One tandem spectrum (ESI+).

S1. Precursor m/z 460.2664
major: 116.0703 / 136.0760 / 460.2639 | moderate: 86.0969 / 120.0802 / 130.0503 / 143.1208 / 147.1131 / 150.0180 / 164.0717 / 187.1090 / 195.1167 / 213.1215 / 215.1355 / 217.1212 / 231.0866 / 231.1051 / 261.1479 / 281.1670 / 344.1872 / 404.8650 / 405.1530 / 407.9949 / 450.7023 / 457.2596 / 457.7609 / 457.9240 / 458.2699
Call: Fragments with one fitting formula: 147.1131 C6H15N2O2+, 130.0503 C5H8NO3+, 116.0703 C5H10NO2+, 86.0969 C5H12N+. Commonly read as 86.0969 (leucine or isoleucine immonium), though other structures fit. Retention 2.5 min.

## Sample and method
Sample origin: Mus musculus
Acquired on: maXis
Preparation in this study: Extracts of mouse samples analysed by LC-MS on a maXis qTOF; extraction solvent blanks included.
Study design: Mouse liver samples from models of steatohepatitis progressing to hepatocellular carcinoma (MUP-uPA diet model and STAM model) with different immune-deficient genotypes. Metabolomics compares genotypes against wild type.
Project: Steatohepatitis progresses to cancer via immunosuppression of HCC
